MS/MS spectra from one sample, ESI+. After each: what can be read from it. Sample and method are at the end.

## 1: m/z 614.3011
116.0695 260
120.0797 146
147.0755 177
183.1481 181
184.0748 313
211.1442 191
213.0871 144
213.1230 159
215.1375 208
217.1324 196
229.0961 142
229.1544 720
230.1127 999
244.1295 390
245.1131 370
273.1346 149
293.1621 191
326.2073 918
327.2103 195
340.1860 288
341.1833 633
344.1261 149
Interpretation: Fragments with one fitting formula: 116.0695 C5H10NO2+. RT = 320 s

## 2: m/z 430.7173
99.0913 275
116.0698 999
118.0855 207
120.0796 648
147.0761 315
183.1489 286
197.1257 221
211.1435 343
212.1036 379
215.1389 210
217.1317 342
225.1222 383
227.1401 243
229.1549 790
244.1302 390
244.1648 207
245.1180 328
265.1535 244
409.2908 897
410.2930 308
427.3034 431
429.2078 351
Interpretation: Fragments with one fitting formula: 118.0855 C5H12NO2+, 116.0698 C5H10NO2+, 99.0913 C5H11N2+. RT = 315 s

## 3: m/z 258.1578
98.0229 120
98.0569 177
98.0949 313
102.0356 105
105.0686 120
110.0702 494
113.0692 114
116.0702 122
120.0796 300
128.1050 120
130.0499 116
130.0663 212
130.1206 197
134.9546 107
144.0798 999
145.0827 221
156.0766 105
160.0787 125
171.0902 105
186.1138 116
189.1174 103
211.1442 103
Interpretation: Tentative formulas, best first: C15H20N3O+, score 0.66. The first would be C15H19N3O as [M+H]+. Assuming C15H20N3O+: fragment formulas: 171.0902 C11H11N2+, 144.0798 C10H10N+, 130.1206 C7H16NO+, 130.0663 C9H8N+, 128.1050 C7H14NO+, 113.0692 C5H9N2O+, 110.0702 C5H8N3+, 105.0686 C8H9+, 98.0949 C6H12N+. RT = 272 s

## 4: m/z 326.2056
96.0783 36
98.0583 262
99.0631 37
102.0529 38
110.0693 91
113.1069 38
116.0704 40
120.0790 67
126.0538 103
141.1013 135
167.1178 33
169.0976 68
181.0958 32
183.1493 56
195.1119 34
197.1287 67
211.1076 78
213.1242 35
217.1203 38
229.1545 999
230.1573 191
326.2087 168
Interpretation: [M+H]+ of C16H27N3O4; a weak lead is Pro-Pro-Ile, CCC(C)C(NC(=O)C1CCCN1C(=O)C1CCCN1)C(=O)O or something close to it. Confidence 0.50. RT = 156 s.
Peak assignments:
326.2087 = precursor
229.1545 = C11H21N2O3+ (loss of C5H7NO)
211.1076 = C10H15N2O3+ (loss of C6H13NO)
197.1287 = C10H17N2O2+ (loss of C6H11NO2)
183.1493 = C10H19N2O+ (loss of C6H9NO3)
169.0976 = C8H13N2O2+ (loss of C8H15NO2)
141.1013 = C7H13N2O+ (loss of C9H15NO3)
126.0538 = C6H8NO2+
110.0693 = C5H8N3+
98.0583 = C5H8NO+

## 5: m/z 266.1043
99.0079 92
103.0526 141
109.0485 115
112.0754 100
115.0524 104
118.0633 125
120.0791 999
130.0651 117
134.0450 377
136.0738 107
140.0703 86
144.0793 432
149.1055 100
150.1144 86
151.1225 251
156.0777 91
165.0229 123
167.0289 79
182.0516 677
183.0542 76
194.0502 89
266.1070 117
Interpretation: [M+H]+ of C11H15N5OS, probably CSc1nc(NCC=C(C)CO)c2[nH]cnc2n1. Confidence 0.71. RT = 298 s.
Peak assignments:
266.1070 = precursor
165.0229 = C6H5N4S+ (piece *c1nc(SC)nc2nc[nH]c12)
151.1225 = C9H15N2+ (loss of C2HN3OS)
149.1055 = C9H13N2+ (loss of C2H3N3OS)
136.0738 = C8H10NO+ (loss of C3H6N4S)
134.0450 = C5H4N5+ (loss of C6H12OS)
130.0651 = C9H8N+ (loss of C2H8N4OS)
118.0633 = C8H8N+ (loss of C3H8N4OS)
112.0754 = C6H10NO+ (loss of C5H6N4S)
109.0485 = C4H5N4+ (loss of C7H11NOS)
103.0526 = C8H7+ (loss of C3H9N5OS)
Structure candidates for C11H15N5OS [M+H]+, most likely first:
CSc1nc(NCC=C(C)CO)c2[nH]cnc2n1: 0.71
not listed: 0.29

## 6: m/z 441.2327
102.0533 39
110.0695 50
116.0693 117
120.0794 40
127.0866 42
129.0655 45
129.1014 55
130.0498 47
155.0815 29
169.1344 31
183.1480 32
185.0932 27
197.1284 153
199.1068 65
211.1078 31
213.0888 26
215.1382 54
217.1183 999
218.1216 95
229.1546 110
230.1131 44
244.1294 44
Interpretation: Tentative composition C20H33N4O7+. This ion alone may not settle the call. Confidence 0.64. RT = 271 s.
Peak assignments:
230.1131 = C9H16N3O4+
229.1546 = C11H21N2O3+
217.1183 = C9H17N2O4+
215.1382 = C10H19N2O3+
199.1068 = C9H15N2O3+
197.1284 = C10H17N2O2+
130.0498 = C5H8NO3+
129.1014 = C6H13N2O+
129.0655 = C5H9N2O2+
127.0866 = C6H11N2O+
116.0693 = C5H10NO2+
110.0695 = C5H8N3+

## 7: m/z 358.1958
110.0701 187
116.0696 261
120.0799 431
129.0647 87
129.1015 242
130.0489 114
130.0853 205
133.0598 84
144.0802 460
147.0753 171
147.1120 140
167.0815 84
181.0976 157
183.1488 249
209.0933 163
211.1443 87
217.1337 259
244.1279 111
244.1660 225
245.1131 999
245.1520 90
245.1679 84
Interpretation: Fragments with one fitting formula: 116.0696 C5H10NO2+. Tentative formulas, best first: C16H28N3O6+, score 0.35. RT = 101 s

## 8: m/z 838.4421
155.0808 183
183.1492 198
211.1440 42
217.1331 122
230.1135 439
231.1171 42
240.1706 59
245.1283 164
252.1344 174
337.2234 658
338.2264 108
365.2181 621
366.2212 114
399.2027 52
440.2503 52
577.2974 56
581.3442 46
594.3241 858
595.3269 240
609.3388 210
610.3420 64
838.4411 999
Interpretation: [M+H]+ of C41H59N9O10; a weak lead is CCC(C)C(NC(=O)C1CCCN1C(=O)CNC(=O)C1CCCN1C(=O)C(Cc1ccccc1)NC(=O)C1CCCN1)C(=O)N1CCCC1C(=O)NC(CC(N)=O)C(=O)O or something close to it. Confidence 0.52. RT = 311 s.
Peak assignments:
838.4411 = precursor
217.1331 = C13H17N2O+
211.1440 = C11H19N2O2+
183.1492 = C10H19N2O+
155.0808 = C7H11N2O2+
Structure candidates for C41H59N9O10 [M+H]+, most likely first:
CCC(C)C(NC(=O)C1CCCN1C(=O)CNC(=O)C1CCCN1C(=O)C(Cc1ccccc1)NC(=O)C1CCCN1)C(=O)N1CCCC1C(=O)NC(CC(N)=O)C(=O)O: 0.52
CC(C)CC(NC(=O)C1CCCN1C(=O)CNC(=O)C1CCCN1C(=O)C(Cc1ccccc1)NC(=O)C1CCCN1)C(=O)N1CCCC1C(=O)NC(CC(N)=O)C(=O)O (in silico): 0.05
not listed: 0.43

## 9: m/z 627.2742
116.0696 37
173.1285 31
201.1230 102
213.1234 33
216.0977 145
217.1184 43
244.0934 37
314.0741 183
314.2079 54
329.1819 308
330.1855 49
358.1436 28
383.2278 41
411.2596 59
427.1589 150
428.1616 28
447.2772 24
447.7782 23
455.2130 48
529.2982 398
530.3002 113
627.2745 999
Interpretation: Precursor loses H3PO4 to 529.2982. Fragments with one fitting formula: 116.0696 C5H10NO2+. RT = 248 s

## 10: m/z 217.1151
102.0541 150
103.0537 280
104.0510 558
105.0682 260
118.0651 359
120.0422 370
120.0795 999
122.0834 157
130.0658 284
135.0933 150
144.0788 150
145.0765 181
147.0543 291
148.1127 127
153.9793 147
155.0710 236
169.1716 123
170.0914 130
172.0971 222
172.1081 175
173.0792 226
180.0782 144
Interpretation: Fragments with one fitting formula: 102.0541 C4H8NO2+. RT = 277 s

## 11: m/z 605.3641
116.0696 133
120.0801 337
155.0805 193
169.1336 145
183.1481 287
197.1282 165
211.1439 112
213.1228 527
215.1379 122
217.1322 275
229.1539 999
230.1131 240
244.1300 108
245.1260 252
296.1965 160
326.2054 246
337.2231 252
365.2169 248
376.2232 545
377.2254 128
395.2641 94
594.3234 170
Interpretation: Fragments with one fitting formula: 116.0696 C5H10NO2+. RT = 308 s

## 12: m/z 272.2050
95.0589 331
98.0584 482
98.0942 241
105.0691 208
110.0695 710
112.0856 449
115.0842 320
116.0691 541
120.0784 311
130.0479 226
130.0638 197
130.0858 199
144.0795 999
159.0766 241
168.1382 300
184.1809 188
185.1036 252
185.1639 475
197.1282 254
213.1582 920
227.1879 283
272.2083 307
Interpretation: Fragments with one fitting formula: 115.0842 C5H11N2O+, 98.0942 C6H12N+. Tentative formulas, best first: C12H26N5O2+, score 0.11. RT = 201 s

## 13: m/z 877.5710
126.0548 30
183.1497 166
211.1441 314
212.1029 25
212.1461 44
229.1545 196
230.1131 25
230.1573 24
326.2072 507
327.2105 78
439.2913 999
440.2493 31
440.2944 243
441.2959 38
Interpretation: Tentative composition C44H77N8O10+. Confidence 0.87. RT = 299 s.
Peak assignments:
229.1545 = C11H21N2O3+
211.1441 = C11H19N2O2+
183.1497 = C10H19N2O+

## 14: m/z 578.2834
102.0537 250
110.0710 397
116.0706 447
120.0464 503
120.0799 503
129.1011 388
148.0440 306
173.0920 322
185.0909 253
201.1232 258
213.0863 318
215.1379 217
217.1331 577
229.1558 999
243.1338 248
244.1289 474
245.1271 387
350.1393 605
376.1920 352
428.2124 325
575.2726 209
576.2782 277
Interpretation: Fragments with one fitting formula: 116.0706 C5H10NO2+, 102.0537 C4H8NO2+. RT = 229 s

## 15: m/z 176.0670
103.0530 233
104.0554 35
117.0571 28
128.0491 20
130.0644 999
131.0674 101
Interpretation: Tentatively Indole-3-acetic acid, O=C(O)Cc1c[nH]c2ccccc12 (C10H9NO2, [M+H]+). Likely class: Indoles and derivatives. Confidence 0.62. RT = 317 s.
Peak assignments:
130.0644 = C9H8N+ (loss of CH2O2)
103.0530 = C8H7+ (loss of C2H3NO2)
Structure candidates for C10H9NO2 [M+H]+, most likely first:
Indole-3-acetic acid, O=C(O)Cc1c[nH]c2ccccc12: 0.62
not listed: 0.38

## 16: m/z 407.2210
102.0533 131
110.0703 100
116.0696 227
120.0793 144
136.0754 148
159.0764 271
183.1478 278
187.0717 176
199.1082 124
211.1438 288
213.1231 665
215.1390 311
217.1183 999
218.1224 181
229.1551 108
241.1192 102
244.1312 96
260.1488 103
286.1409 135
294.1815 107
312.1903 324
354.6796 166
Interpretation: Fragments with one fitting formula: 116.0696 C5H10NO2+, 102.0533 C4H8NO2+. RT = 276 s

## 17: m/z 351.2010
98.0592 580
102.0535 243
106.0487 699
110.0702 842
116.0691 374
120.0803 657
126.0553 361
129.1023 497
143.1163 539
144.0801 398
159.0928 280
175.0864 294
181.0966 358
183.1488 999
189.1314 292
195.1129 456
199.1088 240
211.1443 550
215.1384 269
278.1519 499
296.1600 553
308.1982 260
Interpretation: Precursor loses HNCO to 308.1982. Fragments with one fitting formula: 116.0691 C5H10NO2+, 106.0487 C3H8NO3+, 102.0535 C4H8NO2+. Tentative formulas, best first: C17H27N4O4+, score 0.12. RT = 255 s

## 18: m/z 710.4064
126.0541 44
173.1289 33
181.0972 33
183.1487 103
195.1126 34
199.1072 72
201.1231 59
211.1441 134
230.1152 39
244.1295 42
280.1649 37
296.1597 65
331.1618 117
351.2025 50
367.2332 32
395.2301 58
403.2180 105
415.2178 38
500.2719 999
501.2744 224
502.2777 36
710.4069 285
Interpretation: Unknown. RT = 260 s

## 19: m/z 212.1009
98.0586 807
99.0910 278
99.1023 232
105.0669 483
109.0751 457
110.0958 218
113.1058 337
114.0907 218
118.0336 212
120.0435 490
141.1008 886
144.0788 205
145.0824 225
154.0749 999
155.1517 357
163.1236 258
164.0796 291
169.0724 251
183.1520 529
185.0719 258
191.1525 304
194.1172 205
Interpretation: Fragments with one fitting formula: 113.1058 C6H13N2+, 99.0910 C5H11N2+. RT = 213 s

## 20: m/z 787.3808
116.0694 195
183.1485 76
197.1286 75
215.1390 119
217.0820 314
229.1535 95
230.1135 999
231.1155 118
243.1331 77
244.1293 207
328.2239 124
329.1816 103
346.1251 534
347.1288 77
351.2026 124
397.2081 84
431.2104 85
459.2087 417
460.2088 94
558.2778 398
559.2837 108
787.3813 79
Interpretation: Tentative composition C33H55N8O14+. Confidence 0.76. RT = 250 s.
Peak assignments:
787.3813 = precursor
229.1535 = C11H21N2O3+
215.1390 = C10H19N2O3+
197.1286 = C10H17N2O2+
183.1485 = C10H19N2O+
116.0694 = C5H10NO2+

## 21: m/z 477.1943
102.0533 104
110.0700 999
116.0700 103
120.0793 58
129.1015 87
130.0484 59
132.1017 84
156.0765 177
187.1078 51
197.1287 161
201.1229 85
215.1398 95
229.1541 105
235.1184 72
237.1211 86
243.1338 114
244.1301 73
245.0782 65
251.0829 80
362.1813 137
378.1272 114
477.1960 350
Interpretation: Likely formula C20H30N4O8 ([M+Na]+, ion C20H30N4NaO8+). This ion alone may not settle the call. Confidence 0.82. RT = 217 s.
Peak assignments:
477.1960 = precursor
132.1017 = C6H14NO2+
129.1015 = C6H13N2O+
116.0700 = C5H10NO2+
102.0533 = C4H8NO2+

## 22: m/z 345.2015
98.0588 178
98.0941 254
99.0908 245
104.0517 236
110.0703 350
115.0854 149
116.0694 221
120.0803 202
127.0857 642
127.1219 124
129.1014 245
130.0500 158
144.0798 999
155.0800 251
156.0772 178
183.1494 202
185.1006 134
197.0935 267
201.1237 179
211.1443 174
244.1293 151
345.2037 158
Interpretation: Precursor loses C6H10O5 to 183.1494. Fragments with one fitting formula: 127.1219 C7H15N2+, 116.0694 C5H10NO2+, 115.0854 C5H11N2O+, 99.0908 C5H11N2+, 98.0941 C6H12N+. RT = 260 s

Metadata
Species: Photorhabdus or Xenorhabdus
MS platform: impact
Study design: A screen of 114 Photorhabdus and Xenorhabdus strains from Thailand, each extracted with methanol after growth in two different media. The aim is to profile the secondary metabolites of the strains.
Preparation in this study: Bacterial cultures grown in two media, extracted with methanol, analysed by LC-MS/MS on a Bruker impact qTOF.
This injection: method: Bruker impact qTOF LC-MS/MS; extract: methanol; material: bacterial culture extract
Title: PhotoXeno Thai screen
Tags: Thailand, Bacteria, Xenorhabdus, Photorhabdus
